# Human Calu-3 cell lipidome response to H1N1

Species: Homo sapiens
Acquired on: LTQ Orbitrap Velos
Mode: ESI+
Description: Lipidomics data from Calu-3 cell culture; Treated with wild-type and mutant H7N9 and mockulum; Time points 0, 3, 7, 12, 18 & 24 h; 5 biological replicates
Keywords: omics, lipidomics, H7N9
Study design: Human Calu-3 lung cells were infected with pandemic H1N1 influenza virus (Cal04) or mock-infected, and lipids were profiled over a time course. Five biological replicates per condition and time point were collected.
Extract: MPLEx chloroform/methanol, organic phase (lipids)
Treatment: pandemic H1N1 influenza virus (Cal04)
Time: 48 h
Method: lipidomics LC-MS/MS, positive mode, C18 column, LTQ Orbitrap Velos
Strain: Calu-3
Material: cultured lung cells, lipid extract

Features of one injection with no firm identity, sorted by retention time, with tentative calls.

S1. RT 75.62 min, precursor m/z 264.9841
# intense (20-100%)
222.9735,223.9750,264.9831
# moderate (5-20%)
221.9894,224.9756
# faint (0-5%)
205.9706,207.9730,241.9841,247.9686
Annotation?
Reads as inorganic or metal-containing ion. Estimated probability 0.80.

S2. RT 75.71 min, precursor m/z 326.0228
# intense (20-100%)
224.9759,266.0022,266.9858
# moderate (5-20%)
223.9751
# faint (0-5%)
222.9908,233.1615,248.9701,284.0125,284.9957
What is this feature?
Reads as inorganic or metal-containing ion. Estimated probability 0.80.

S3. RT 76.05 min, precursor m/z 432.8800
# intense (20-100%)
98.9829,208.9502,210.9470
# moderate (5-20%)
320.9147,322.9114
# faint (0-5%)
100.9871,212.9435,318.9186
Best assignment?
Reads as inorganic or metal-containing ion. Estimated probability 0.80.

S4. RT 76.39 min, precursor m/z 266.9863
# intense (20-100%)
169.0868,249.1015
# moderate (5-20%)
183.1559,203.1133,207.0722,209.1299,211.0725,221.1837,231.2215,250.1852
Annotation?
Reads as inorganic or metal-containing ion. This scan alone may not settle the call. Estimated probability 0.78.

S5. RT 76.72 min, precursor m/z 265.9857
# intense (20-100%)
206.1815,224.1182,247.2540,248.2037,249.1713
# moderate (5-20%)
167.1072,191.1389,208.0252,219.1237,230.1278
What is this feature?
Reads as inorganic or metal-containing ion. This scan alone may not settle the call. Estimated probability 0.78.

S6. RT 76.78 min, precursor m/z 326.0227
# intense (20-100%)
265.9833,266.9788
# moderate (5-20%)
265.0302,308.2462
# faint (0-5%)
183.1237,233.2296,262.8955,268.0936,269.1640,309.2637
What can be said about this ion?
Reads as inorganic or metal-containing ion. This scan alone may not settle the call. Estimated probability 0.78.

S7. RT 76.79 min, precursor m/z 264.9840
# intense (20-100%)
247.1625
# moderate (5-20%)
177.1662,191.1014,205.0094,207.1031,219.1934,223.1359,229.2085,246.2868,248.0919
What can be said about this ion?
Reads as inorganic or metal-containing ion. This scan alone may not settle the call. Estimated probability 0.78.

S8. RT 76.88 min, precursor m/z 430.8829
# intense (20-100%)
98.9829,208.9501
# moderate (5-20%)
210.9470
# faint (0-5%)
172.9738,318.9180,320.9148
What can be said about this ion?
Reads as inorganic or metal-containing ion. Estimated probability 0.80.

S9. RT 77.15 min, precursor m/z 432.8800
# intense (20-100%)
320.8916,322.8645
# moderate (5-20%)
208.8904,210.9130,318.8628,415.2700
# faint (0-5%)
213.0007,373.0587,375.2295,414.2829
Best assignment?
Reads as inorganic or metal-containing ion. This scan alone may not settle the call. Estimated probability 0.78.

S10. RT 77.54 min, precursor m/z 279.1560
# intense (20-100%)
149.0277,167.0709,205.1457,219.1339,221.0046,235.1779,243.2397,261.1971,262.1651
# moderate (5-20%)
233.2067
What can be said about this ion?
Losses from the precursor: C2H4O2 to 219.1339.

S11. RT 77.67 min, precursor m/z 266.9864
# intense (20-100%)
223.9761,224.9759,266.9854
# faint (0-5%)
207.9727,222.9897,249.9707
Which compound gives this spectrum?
Reads as inorganic or metal-containing ion. Estimated probability 0.80.

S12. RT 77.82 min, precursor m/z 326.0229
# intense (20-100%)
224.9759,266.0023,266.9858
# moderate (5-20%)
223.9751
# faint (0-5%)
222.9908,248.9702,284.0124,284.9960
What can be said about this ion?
Reads as inorganic or metal-containing ion. Estimated probability 0.80.

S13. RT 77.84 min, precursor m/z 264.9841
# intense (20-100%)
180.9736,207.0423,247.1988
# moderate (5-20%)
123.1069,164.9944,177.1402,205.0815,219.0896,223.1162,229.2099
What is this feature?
Reads as inorganic or metal-containing ion. This scan alone may not settle the call. Estimated probability 0.78.

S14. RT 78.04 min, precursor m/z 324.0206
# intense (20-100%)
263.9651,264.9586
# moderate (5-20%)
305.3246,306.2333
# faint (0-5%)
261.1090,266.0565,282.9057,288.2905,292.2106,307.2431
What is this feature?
Reads as inorganic or metal-containing ion. Estimated probability 0.80.

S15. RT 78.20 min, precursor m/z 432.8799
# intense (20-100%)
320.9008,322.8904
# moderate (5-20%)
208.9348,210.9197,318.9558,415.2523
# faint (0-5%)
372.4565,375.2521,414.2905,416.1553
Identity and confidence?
Reads as inorganic or metal-containing ion. This scan alone may not settle the call. Estimated probability 0.77.

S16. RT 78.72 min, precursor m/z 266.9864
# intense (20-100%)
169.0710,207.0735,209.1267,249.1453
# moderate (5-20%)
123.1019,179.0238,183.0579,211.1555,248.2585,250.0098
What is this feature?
Reads as inorganic or metal-containing ion. This scan alone may not settle the call. Estimated probability 0.78.

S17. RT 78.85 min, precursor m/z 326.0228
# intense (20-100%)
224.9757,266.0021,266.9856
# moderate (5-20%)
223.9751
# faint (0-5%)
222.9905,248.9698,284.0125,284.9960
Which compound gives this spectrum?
Reads as inorganic or metal-containing ion. Estimated probability 0.80.

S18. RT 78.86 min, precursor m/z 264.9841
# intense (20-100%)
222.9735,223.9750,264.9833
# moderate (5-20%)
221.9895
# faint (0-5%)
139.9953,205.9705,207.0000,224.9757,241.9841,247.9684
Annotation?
Reads as inorganic or metal-containing ion. Estimated probability 0.80.

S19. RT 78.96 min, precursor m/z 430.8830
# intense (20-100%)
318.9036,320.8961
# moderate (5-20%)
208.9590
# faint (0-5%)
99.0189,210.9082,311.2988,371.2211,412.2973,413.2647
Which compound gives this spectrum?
Reads as inorganic or metal-containing ion. This scan alone may not settle the call. Estimated probability 0.78.

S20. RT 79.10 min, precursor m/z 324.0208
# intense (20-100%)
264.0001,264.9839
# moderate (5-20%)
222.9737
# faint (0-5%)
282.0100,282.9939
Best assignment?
Formula candidates: C10H14NO7S2+, score 0.27. Losses from the precursor: C2H4O2 to 264.0001.

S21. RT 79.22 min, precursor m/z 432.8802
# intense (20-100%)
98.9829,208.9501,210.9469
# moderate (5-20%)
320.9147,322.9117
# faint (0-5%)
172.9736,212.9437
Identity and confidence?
Reads as inorganic or metal-containing ion. Estimated probability 0.80.

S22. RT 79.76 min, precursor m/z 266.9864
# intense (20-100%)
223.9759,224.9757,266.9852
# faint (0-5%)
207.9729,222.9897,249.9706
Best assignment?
Reads as inorganic or metal-containing ion. Estimated probability 0.80.

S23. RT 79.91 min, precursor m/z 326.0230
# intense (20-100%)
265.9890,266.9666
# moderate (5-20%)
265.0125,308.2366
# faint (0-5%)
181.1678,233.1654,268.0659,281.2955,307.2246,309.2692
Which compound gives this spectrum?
Reads as inorganic or metal-containing ion. This scan alone may not settle the call. Estimated probability 0.78.

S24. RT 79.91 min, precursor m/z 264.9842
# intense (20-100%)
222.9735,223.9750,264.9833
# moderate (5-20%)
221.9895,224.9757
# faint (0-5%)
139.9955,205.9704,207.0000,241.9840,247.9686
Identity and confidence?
Reads as inorganic or metal-containing ion. Estimated probability 0.80.

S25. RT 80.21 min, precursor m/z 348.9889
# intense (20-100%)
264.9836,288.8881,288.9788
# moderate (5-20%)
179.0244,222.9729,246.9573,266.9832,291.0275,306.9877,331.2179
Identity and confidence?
Reads as inorganic or metal-containing ion. Estimated probability 0.80.

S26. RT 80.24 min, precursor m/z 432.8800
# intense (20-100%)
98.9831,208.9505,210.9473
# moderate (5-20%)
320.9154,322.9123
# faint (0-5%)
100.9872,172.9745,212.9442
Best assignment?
Reads as inorganic or metal-containing ion. Estimated probability 0.80.

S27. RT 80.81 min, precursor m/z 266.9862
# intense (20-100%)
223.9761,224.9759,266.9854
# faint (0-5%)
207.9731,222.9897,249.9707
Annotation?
Reads as inorganic or metal-containing ion. Estimated probability 0.80.

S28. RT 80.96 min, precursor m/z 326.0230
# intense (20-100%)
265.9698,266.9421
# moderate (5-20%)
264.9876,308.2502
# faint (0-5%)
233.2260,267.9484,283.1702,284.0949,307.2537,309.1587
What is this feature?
Reads as inorganic or metal-containing ion. This scan alone may not settle the call. Estimated probability 0.78.

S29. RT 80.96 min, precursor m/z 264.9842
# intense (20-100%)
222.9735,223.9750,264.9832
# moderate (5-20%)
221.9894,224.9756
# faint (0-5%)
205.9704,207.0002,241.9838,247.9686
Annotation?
Reads as inorganic or metal-containing ion. Estimated probability 0.80.

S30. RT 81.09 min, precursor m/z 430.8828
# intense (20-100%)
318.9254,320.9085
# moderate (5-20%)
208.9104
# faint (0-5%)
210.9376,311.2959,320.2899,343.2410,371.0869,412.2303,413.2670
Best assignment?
Reads as inorganic or metal-containing ion. Estimated probability 0.80.

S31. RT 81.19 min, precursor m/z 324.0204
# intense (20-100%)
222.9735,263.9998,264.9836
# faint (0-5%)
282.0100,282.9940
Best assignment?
Reads as inorganic or metal-containing ion. This scan alone may not settle the call. Estimated probability 0.78.

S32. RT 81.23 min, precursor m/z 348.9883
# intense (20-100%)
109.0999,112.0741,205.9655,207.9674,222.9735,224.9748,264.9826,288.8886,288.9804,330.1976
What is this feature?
Reads as inorganic or metal-containing ion. Estimated probability 0.80.

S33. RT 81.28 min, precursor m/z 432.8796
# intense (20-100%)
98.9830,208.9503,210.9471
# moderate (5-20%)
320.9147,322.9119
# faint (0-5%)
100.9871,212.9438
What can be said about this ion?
Reads as inorganic or metal-containing ion. Estimated probability 0.80.

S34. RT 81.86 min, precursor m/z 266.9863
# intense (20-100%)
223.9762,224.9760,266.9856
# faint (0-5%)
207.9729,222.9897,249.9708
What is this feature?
Reads as inorganic or metal-containing ion. Estimated probability 0.80.
